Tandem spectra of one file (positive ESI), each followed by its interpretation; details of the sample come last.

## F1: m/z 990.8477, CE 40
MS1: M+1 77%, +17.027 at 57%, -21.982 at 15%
88.113 (100), 74.097 (77), 102.128 (48), 715.591 (28, C45H79O6+), 93.070 (27, C7H9+), 775.518 (25), 199.073 (23), 102.092 (23), 179.147 (22), 69.061 (19)
Best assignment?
Tentative composition C64H112NO6+. Likely class: Glycerolipids. Confidence 0.80. Retention 15.8 min.

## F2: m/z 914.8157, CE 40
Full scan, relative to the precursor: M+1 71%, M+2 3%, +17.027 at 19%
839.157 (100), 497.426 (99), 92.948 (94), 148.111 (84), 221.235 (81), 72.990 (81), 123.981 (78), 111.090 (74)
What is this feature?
Tentative composition C58H108NO6+. Much of the strong signal is not assigned to this ion. Retention 15.8 min.

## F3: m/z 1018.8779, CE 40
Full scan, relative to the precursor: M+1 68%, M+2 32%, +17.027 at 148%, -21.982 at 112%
1018.880 (100, precursor), 102.092 (63), 368.352 (56, C23H46NO2+), 311.294 (52, C20H39O2+), 369.355 (34, C27H45+), 312.297 (25), 88.113 (25), 84.081 (22), 81.071 (16, C6H9+), 123.117 (10, C9H15+), 95.086 (5, C7H11+), 128.107 (5), 103.095 (5), 79.055 (4, C6H7+), 71.086 (2), 82.074 (2), 83.086 (2), 451.438 (2), 450.432 (2), 85.102 (2), 394.367 (1), 97.102 (1)
Identity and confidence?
Tentative composition C66H116NO6+. A better scan would help confirm this. Confidence 0.82. Retention 16.0 min.

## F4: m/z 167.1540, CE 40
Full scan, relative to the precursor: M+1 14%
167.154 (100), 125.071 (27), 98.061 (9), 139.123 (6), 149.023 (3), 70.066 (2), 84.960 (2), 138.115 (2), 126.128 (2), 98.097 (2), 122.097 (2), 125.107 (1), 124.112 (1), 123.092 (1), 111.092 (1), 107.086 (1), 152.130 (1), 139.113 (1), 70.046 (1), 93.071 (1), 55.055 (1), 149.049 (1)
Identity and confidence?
Tentative composition C10H19N2+. Retention 16.0 min.

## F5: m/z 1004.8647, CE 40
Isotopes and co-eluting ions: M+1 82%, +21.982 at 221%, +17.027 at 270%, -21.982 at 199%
81.071 (100, C6H9+), 91.055 (75, C7H7+), 79.055 (74, C6H7+), 95.086 (71, C7H11+), 88.113 (66), 93.070 (50, C7H9+), 105.070 (38, C8H9+), 109.101 (38, C8H13+), 121.101 (33, C9H13+), 657.572 (29, C42H75NO4+•), 707.586 (28, C46H77NO4+•), 107.086 (26, C8H11+), 83.086 (24, C6H11+), 131.086 (23, C10H11+), 119.086 (21, C9H11+), 705.572 (20, C46H75NO4+•), 656.565 (20, C42H74NO4+), 82.074 (19), 102.128 (17), 706.579 (17, C46H76NO4+), 679.559 (16, C44H73NO4+•), 680.566 (16, C44H74NO4+)
What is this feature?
Tentative composition C65H114NO6+. Confidence 0.77. Retention 16.0 min.

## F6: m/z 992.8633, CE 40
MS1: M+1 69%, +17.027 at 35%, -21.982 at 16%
102.128 (100), 74.097 (74), 88.113 (49), 85.102 (25, C6H13+), 220.866 (19), 96.932 (17), 81.071 (16, C6H9+), 461.312 (16), 762.767 (14, C54H98O+•), 182.145 (14), 201.951 (13)
Identity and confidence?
Tentative composition C64H114NO6+. Confidence 0.67. Retention 16.1 min.

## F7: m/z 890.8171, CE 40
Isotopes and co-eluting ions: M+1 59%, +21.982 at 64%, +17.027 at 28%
311.238 (100, C22H31O+), 71.086 (100, C5H11+), 67.055 (91, C5H7+), 81.070 (82, C6H9+), 85.102 (79, C6H13+), 562.530 (75), 91.055 (74, C7H7+), 95.086 (63, C7H11+), 79.055 (60, C6H7+), 561.521 (55), 143.085 (53, C11H11+), 145.101 (52, C11H13+), 69.071 (50, C5H9+), 93.070 (49, C7H9+), 312.239 (49), 88.112 (40), 117.070 (38, C9H9+), 673.391 (36), 329.737 (35), 82.073 (35), 64.955 (34), 555.450 (33)
What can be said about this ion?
Tentative composition C56H108NO6+. Confidence 0.76. Retention 16.1 min.

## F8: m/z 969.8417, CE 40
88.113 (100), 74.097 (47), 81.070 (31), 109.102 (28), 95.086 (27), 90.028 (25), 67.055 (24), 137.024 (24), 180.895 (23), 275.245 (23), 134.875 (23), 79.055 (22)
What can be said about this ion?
Low-mass fragments fit 109.102 C8H13+, 95.086 C7H11+, 88.113 C5H14N+, 81.070 C6H9+, 79.055 C6H7+, 74.097 C4H12N+, 67.055 C5H7+. No formula scored well. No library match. The spectrum may be mixed. Retention 16.2 min.

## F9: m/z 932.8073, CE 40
88.113 (100), 74.097 (67), 647.501 (57), 81.070 (43, C6H9+), 67.055 (41, C5H7+), 95.086 (34, C7H11+), 79.055 (27, C6H7+), 91.055 (24, C7H7+), 102.128 (16), 93.070 (16, C7H9+), 71.086 (15, C5H11+), 69.071 (15, C5H9+), 83.086 (15, C6H11+), 648.505 (14), 105.070 (13, C8H9+), 85.102 (12, C6H13+), 628.539 (11), 109.102 (9, C8H13+), 650.524 (8), 119.086 (8, C9H11+), 117.070 (7, C9H9+), 97.102 (7, C7H13+)
What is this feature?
Tentative composition C61H106NO5+. Confidence 0.70. The spectrum may be mixed. Retention 16.3 min.

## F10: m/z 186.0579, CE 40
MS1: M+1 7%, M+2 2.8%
186.058 (100, precursor), 106.065 (31, C7H8N+ loss of CH4O2S), 93.058 (11, C6H7N+•), 168.047 (8, C8H10NOS+ loss of H2O), 84.960 (2), 115.954 (2), 98.097 (1), 133.965 (1), 100.112 (1), 70.066 (1), 121.951 (1), 63.020 (1), 69.070 (1), 126.128 (1), 126.143 (1)
Annotation?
Tentative composition C8H12NO2S+. This spectrum alone may not be enough to confirm it. Confidence 0.84. Retention 16.3 min.

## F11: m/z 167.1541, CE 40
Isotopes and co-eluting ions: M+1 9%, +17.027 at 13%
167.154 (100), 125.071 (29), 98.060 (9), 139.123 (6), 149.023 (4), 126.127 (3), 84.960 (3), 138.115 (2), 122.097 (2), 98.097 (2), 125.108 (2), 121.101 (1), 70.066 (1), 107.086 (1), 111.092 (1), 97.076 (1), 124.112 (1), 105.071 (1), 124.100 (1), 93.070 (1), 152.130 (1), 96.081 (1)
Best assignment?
Tentative composition C10H19N2+. Retention 16.3 min.

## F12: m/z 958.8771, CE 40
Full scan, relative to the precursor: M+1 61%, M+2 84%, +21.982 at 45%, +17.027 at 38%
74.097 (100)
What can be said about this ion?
Tentative composition C61H116NO6+. Confidence 0.60. Retention 16.4 min.

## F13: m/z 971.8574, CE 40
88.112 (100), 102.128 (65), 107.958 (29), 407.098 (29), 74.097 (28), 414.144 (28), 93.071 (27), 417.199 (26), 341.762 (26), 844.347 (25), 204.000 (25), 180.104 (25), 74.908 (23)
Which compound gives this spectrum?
Low-mass fragments fit 102.128 C6H16N+, 93.071 C7H9+, 88.112 C5H14N+, 74.097 C4H12N+. No formula scored well. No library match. The spectrum may be mixed. Retention 16.5 min.

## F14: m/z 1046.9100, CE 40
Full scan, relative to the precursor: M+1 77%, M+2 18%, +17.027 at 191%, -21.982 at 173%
102.128 (100), 88.113 (65), 863.079 (44), 961.799 (43), 81.071 (38, C6H9+), 176.907 (34), 1046.905 (33, precursor), 730.937 (32), 95.086 (31, C7H11+), 144.864 (29)
Best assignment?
Tentative composition C68H120NO6+. Likely class: Glycerolipids. Confidence 0.80. Retention 16.5 min.

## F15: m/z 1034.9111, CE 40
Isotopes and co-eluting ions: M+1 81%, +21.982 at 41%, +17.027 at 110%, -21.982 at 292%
74.097 (100), 88.112 (18), 102.128 (18), 95.086 (17, C7H11+), 93.070 (16, C7H9+), 81.070 (15, C6H9+), 79.055 (13, C6H7+), 91.055 (11, C7H7+), 109.101 (11, C8H13+), 121.101 (9, C9H13+), 131.086 (8, C10H11+), 688.617 (7), 743.206 (6), 83.086 (6, C6H11+), 949.805 (6), 846.277 (6), 626.531 (6), 251.771 (5), 205.925 (5), 233.187 (5)
Which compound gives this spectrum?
Tentative composition C67H120NO6+. Likely class: Glycerolipids. Confidence 0.82. Retention 16.5 min.

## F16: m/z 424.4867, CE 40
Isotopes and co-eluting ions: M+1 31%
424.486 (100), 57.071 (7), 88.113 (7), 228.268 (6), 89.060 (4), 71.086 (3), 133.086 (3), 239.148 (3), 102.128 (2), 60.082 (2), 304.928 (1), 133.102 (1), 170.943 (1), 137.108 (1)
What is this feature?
Low-mass fragments fit 137.108 C8H13N2+, 133.102 C10H13+, 102.128 C6H16N+, 89.060 C4H9O2+, 88.113 C5H14N+, 71.086 C5H11+, 60.082 C3H10N+, 57.071 C4H9+. No formula scored well. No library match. Retention 16.5 min.

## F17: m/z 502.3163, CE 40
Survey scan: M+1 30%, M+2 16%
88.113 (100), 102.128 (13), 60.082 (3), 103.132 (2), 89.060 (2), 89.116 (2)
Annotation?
Tentative composition C29H44NO6+. This spectrum alone may not be enough to confirm it. Confidence 0.70. Retention 16.6 min.

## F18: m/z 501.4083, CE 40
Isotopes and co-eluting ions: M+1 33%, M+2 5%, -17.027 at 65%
88.113 (100, C5H14N+), 102.128 (59, C6H16N+), 59.061 (8, C2H7N2+), 60.082 (5, C3H10N+), 89.116 (3), 103.132 (3), 453.096 (3), 254.302 (2), 252.161 (2), 127.152 (2)
Annotation?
Tentative composition C24H57N2O8+. This ion alone may not settle the call. Confidence 0.53. Retention 16.6 min.

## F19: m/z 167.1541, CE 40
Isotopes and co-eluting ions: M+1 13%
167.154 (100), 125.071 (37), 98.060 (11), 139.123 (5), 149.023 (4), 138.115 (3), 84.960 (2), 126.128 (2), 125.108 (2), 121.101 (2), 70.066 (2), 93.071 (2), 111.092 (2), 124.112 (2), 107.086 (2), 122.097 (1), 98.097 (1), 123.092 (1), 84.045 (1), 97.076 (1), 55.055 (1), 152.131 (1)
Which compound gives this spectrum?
Tentative composition C10H19N2+. Retention 16.6 min.

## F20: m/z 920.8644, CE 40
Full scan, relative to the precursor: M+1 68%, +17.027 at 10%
79.055 (100, C6H7+), 81.070 (100, C6H9+), 88.113 (89), 67.055 (85, C5H7+), 83.086 (77, C6H11+), 97.102 (72, C7H13+), 95.086 (64, C7H11+), 69.071 (63, C5H9+), 270.852 (54), 552.317 (54), 777.151 (52), 450.875 (51), 91.055 (51, C7H7+), 414.721 (49), 396.804 (48)
Annotation?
Tentative composition C58H114NO6+. Confidence 0.76. Retention 16.6 min.

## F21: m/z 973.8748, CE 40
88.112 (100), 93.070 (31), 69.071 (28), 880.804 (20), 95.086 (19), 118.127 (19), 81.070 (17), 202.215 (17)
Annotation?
Low-mass fragments fit 95.086 C7H11+, 93.070 C7H9+, 88.112 C5H14N+, 81.070 C6H9+, 69.071 C5H9+. No formula scored well. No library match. The spectrum may be mixed. Retention 16.7 min.

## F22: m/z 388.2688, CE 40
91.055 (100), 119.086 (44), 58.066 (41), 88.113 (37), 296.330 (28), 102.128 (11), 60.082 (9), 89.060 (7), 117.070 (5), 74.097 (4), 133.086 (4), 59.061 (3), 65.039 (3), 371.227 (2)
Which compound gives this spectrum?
Formula candidates: C20H38NO6+ (score 0.84, explains 77%). If C20H38NO6+: peaks explained: 133.086 C6H13O3+, 119.086 C9H11+, 117.070 C9H9+, 102.128 C6H16N+, 91.055 C7H7+, 89.060 C4H9O2+, 88.113 C5H14N+, 74.097 C4H12N+, 60.082 C3H10N+, 58.066 C3H8N+. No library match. The spectrum may be mixed. Retention 16.7 min.

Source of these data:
Organism: Mus musculus
Acquired on: Thermo Q Exactive Plus Orbitrap
Study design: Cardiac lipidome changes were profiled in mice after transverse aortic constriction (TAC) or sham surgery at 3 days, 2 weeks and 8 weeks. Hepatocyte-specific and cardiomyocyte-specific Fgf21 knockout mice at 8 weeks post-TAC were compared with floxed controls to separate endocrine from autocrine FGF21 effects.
Time: 3 days post-surgery
Material: heart
Treatment: sham surgery (control)
Genotype: Fgf21 floxed control (wild type)
Method: positive ion mode, reversed phase C18
Title: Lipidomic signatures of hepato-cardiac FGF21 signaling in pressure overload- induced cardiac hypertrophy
